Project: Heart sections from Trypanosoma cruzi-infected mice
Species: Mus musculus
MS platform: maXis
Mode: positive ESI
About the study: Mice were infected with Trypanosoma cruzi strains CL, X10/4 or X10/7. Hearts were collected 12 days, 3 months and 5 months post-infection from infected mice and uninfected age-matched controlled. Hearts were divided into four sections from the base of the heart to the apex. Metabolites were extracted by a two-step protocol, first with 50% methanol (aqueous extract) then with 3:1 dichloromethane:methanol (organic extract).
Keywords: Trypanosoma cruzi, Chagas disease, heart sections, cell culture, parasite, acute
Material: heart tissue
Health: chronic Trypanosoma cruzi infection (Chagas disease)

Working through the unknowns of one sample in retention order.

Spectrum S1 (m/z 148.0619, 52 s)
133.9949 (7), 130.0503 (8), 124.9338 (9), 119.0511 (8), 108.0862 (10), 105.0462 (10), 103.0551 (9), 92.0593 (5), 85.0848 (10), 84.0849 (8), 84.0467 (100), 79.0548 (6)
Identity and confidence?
[M+H]+ of C5H9NO4; best candidate, uncertain: glutamic acid, NC(CCC(=O)O)C(=O)O. This scan alone may not settle the call. Estimated probability 0.61.
Structure candidates for C5H9NO4 [M+H]+, most likely first: glutamic acid, NC(CCC(=O)O)C(=O)O, p=61%; 4-amino-4-(dioxiran-3-yl)butanoic acid, NC(CCC(=O)O)C1OO1, p=3%; not listed, p=36%

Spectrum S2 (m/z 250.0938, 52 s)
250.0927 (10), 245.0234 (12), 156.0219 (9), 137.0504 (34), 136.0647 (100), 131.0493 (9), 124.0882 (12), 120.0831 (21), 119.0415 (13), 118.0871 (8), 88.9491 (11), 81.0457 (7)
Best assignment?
Likely formula C10H11N5O3 ([M+H]+, ion C10H12N5O3+). This scan alone may not settle the call. Estimated probability 0.74.

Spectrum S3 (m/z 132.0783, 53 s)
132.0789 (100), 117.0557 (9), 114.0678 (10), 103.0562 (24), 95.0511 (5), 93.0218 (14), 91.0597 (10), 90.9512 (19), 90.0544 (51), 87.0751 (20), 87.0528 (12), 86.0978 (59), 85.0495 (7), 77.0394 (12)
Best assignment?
[M+H]+ of C4H9N3O2, probably Creatine, CN(CC(=O)O)C(=N)N. Some main peaks are unassigned, so the spectrum may be mixed.

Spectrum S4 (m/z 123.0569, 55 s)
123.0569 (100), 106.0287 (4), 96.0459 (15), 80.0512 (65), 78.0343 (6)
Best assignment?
The ion is C6H7N2O+. Likely class: Pyridines and derivatives. This scan alone may not settle the call. Estimated probability 0.93.

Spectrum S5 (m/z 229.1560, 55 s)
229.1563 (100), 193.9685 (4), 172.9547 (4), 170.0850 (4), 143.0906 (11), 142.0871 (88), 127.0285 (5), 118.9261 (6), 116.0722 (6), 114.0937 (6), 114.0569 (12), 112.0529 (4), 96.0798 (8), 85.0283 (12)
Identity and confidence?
[M]+ of C11H21N2O3; best candidate, uncertain: Tmap, CC(C(=O)N1CCCC1C(=O)[O-])[N+](C)(C)C. Estimated probability 0.64.
Structure candidates, most likely first: Tmap, CC(C(=O)N1CCCC1C(=O)[O-])[N+](C)(C)C as [M]+, p=64%; C[N+](C)(C)CCC(=O)N1CCCC1C(=O)O as [M]+ (in silico), p=3%; not listed, p=33%

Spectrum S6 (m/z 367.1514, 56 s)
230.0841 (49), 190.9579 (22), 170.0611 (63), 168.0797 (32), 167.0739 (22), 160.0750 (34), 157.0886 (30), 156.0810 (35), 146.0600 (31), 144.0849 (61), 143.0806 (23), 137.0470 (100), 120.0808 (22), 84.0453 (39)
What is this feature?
Ion formula probably C17H23N2O7+. This spectrum alone may not be enough to confirm it. Estimated probability 0.57.

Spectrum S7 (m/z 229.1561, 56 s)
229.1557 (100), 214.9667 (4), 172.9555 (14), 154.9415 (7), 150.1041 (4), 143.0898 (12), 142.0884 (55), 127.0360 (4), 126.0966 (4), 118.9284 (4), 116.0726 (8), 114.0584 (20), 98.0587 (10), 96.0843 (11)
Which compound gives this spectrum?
Ion formula probably C11H21N2O3+. This scan alone may not settle the call.

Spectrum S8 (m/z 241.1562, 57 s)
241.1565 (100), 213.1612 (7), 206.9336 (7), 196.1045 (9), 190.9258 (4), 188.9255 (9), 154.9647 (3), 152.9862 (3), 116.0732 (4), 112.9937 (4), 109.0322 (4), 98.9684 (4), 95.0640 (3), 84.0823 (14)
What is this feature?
Ion formula probably C12H21N2O3+. This scan alone may not settle the call.

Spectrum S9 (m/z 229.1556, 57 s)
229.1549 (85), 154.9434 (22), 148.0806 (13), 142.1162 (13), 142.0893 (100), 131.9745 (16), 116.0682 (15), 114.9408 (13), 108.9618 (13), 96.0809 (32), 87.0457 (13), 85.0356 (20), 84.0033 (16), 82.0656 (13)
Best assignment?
[M]+ of C11H21N2O3; best candidate, uncertain: Tmap, CC(C(=O)N1CCCC1C(=O)[O-])[N+](C)(C)C. This scan alone may not settle the call. Estimated probability 0.63.
Structure candidates for C11H20N2O3 [M]+, most likely first: Tmap, CC(C(=O)N1CCCC1C(=O)[O-])[N+](C)(C)C, p=63%; not listed, p=37%

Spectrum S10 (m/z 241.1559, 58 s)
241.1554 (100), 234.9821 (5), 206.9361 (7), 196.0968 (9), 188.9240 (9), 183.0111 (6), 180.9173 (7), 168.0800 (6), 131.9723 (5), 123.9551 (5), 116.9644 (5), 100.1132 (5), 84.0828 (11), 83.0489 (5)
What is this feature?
Ion formula probably C12H21N2O3+. This scan alone may not settle the call.

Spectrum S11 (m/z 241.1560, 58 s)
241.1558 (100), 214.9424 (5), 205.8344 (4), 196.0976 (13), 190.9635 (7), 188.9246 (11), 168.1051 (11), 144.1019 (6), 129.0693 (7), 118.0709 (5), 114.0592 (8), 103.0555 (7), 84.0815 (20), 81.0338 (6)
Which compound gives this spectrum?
Ion formula probably C12H21N2O3+. This scan alone may not settle the call.

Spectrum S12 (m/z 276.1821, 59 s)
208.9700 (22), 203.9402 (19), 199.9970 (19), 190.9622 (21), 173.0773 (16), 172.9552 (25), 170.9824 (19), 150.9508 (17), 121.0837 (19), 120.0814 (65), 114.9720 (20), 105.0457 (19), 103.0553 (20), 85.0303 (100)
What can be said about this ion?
Ion formula probably C13H26NO5+. This scan alone may not settle the call. Some main peaks are unassigned, so the spectrum may be mixed.

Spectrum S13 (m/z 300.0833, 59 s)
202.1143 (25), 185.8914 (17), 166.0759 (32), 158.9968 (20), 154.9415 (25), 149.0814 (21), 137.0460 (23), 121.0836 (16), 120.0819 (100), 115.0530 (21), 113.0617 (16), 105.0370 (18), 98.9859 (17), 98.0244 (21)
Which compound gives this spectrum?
Likely formula C9H18NO8P ([M+H]+, ion C9H19NO8P+). This scan alone may not settle the call. Estimated probability 0.74.
Structure candidates for C9H18NO8P [M+H]+, most likely first: Phosphopantothenic acid, CC(C)(COP(=O)(O)O)C(O)C(=O)NCCC(=O)O, p=33%; not listed, p=67%

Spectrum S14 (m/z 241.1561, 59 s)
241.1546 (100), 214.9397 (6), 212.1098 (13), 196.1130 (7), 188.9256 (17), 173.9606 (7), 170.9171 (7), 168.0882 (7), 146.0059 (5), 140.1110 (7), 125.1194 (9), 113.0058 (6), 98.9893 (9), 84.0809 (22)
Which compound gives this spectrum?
Ion formula probably C12H21N2O3+. This scan alone may not settle the call.

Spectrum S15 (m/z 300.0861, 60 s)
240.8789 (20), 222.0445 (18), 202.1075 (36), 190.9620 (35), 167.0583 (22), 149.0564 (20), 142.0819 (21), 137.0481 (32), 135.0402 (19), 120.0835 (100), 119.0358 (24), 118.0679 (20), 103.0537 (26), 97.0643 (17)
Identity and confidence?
Likely formula C9H18NO8P ([M+H]+, ion C9H19NO8P+). This scan alone may not settle the call. Estimated probability 0.81.
Structure candidates for C9H18NO8P [M+H]+, most likely first: Phosphopantothenic acid, CC(C)(COP(=O)(O)O)C(O)C(=O)NCCC(=O)O, p=37%; not listed, p=63%

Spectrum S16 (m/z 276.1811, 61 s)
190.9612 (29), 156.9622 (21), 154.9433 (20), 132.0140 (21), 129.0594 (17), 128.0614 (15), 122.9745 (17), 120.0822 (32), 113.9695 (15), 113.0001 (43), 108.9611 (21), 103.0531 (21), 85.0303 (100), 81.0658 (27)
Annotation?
Ion formula probably C13H26NO5+. This scan alone may not settle the call. Some main peaks are unassigned, so the spectrum may be mixed.

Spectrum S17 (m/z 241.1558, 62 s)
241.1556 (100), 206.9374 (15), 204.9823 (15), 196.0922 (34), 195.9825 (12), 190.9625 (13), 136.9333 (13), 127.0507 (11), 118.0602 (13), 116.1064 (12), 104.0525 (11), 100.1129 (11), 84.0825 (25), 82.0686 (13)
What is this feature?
Ion formula probably C12H21N2O3+. This scan alone may not settle the call.

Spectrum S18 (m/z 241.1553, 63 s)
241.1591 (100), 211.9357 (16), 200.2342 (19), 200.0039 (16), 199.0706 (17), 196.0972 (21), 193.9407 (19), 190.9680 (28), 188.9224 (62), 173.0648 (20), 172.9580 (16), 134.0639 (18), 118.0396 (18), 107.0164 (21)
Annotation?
Ion formula probably C12H21N2O3+. This scan alone may not settle the call. Some main peaks are unassigned, so the spectrum may be mixed.

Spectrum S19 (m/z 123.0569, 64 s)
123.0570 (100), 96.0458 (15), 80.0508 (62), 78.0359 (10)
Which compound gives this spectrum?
[M+H]+ of C6H6N2O, probably Nicotinamide, NC(=O)c1cccnc1. This scan alone may not settle the call. Estimated probability 0.78.
Structure candidates for C6H6N2O [M+H]+, most likely first: Nicotinamide, NC(=O)c1cccnc1, p=78%; not listed, p=22%

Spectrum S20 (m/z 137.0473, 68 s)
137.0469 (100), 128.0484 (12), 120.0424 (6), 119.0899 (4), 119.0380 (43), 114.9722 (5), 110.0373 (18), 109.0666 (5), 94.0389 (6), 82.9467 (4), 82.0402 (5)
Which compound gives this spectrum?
Likely formula C5H4N4O ([M+H]+, ion C5H5N4O+). Estimated probability 0.85.
Structure candidates for C5H4N4O [M+H]+, most likely first: Allopurinol, Oc1ncnc2n[nH]cc12, p=10%; Hypoxanthine, Oc1ncnc2nc[nH]c12, p=10%; not listed, p=80%

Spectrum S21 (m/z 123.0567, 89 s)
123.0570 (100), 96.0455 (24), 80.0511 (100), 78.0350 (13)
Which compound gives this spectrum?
[M+H]+ of C6H6N2O, probably Nicotinamide, NC(=O)c1cccnc1. This scan alone may not settle the call. Estimated probability 0.81.
Structure candidates for C6H6N2O [M+H]+, most likely first: Nicotinamide, NC(=O)c1cccnc1, p=81%; not listed, p=19%

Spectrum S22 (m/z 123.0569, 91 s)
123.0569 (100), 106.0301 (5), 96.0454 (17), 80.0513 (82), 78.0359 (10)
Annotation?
[M+H]+ of C6H6N2O, probably Nicotinamide, NC(=O)c1cccnc1. This scan alone may not settle the call. Estimated probability 0.78.
Structure candidates for C6H6N2O [M+H]+, most likely first: Nicotinamide, NC(=O)c1cccnc1, p=78%; not listed, p=22%

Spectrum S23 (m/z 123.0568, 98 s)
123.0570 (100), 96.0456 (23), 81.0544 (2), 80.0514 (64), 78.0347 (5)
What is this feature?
[M+H]+ of C6H6N2O, probably Nicotinamide, NC(=O)c1cccnc1. This scan alone may not settle the call. Estimated probability 0.78.
Structure candidates for C6H6N2O [M+H]+, most likely first: Nicotinamide, NC(=O)c1cccnc1, p=78%; not listed, p=22%

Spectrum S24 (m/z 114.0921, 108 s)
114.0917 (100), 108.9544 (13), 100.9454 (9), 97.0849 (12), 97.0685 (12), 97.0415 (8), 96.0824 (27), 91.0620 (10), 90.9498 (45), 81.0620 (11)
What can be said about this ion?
The ion is C6H12NO+. This scan alone may not settle the call.

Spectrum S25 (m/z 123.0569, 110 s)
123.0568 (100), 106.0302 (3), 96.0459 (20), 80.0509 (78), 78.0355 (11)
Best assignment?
[M+H]+ of C6H6N2O, probably Nicotinamide, NC(=O)c1cccnc1. This scan alone may not settle the call. Estimated probability 0.78.
Structure candidates for C6H6N2O [M+H]+, most likely first: Nicotinamide, NC(=O)c1cccnc1, p=78%; not listed, p=22%

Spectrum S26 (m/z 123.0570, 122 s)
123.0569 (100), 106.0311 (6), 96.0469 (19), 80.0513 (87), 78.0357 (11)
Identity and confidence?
[M+H]+ of C6H6N2O, probably Nicotinamide, NC(=O)c1cccnc1. This scan alone may not settle the call. Estimated probability 0.77.
Structure candidates for C6H6N2O [M+H]+, most likely first: Nicotinamide, NC(=O)c1cccnc1, p=77%; not listed, p=23%

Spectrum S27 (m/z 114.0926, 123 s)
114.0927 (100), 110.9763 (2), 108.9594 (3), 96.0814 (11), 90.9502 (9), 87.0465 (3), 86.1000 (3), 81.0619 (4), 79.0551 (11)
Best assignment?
The ion is C6H12NO+. This scan alone may not settle the call.

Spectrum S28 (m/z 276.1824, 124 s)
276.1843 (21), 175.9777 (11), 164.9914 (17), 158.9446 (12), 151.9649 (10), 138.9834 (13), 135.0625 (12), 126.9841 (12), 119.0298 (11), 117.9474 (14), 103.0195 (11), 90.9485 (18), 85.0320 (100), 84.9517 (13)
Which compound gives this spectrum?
Ion formula probably C13H26NO5+. This scan alone may not settle the call. Some main peaks are unassigned, so the spectrum may be mixed.

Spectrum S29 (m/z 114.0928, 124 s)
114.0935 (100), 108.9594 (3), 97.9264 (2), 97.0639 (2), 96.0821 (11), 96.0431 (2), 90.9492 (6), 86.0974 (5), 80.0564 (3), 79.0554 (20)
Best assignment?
[M+H]+ of C6H11NO; best candidate, uncertain: Caprolactam, OC1=NCCCCC1. This scan alone may not settle the call. Estimated probability 0.63.
Structure candidates for C6H11NO [M+H]+, most likely first: Caprolactam, OC1=NCCCCC1, p=63%; Cyclohexanone oxime, ON=C1CCCCC1, p=3%; not listed, p=34%
